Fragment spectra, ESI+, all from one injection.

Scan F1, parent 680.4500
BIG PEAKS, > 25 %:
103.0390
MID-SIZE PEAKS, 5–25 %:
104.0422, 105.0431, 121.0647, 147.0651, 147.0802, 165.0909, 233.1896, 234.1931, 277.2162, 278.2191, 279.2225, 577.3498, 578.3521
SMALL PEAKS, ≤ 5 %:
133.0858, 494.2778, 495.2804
Tentative composition C34H64NO12+. The selected precursor is its M+2 isotope peak. Retention 15.8 min.

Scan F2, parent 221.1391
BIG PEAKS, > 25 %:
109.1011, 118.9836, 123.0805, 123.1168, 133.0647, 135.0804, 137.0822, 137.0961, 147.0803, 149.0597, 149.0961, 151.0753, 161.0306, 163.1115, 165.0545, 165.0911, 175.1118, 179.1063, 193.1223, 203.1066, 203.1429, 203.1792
Not annotated. Retention 15.9 min.

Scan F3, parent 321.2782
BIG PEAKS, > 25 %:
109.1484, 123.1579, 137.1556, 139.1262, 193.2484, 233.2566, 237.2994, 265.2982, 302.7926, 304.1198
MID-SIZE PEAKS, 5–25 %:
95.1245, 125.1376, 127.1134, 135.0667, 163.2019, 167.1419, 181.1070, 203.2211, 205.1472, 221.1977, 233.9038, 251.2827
The ion is C21H37O2+. A better scan would help confirm this. Much of the strong signal is not assigned to this ion. Retention 16.1 min.

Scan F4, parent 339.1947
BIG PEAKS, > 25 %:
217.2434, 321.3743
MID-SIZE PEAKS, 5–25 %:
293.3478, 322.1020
The ion is C22H27O3+. A better scan would help confirm this. Much of the strong signal is not assigned to this ion. Retention 16.1 min.

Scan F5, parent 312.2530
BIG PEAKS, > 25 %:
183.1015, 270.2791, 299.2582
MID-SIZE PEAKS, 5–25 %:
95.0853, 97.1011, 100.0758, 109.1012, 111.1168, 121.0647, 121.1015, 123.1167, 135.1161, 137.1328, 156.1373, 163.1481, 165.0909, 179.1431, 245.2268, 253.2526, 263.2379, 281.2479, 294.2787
Tentative composition C18H34NO3+. A better scan would help confirm this. Retention 16.1 min.

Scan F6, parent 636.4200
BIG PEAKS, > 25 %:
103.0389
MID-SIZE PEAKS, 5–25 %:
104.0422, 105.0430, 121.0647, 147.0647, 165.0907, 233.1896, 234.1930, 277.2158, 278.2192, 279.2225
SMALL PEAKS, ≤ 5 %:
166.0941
Tentative composition C32H60NO11+. The selected precursor is its M+2 isotope peak. Retention 16.1 min.

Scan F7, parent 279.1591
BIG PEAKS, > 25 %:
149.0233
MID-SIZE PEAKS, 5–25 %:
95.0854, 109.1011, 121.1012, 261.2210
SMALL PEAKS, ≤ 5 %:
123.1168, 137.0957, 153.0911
Ion C16H23O4+, likely [M+H]+ of C16H22O4; structure open. Likely class: Benzene and substituted derivatives. Retention 16.2 min.
Candidates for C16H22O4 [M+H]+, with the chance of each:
  17% Dibutyl phthalate, CCCCOC(=O)c1ccccc1C(=O)OCCCC
  14% Diisobutyl phthalate, CC(C)COC(=O)c1ccccc1C(=O)OCC(C)C
  9% Octyl hydrogen phthalate, CCCCCCCCOC(=O)c1ccccc1C(=O)O
  7% MEHP, CCCCC(CC)COC(=O)c1ccccc1C(=O)O
  53% none of these

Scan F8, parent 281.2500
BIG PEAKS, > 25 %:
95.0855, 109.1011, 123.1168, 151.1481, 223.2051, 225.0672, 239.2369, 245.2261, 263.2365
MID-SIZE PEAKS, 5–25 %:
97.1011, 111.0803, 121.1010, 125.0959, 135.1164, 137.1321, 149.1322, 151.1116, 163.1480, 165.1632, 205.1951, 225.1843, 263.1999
Unknown. Retention 16.2 min.

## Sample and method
Organism or sample type: Homo sapiens
Acquired on: LTQ Orbitrap Velos
Time: 24 h
Treatment: mock infection
Material: primary human airway epithelial cells
Method: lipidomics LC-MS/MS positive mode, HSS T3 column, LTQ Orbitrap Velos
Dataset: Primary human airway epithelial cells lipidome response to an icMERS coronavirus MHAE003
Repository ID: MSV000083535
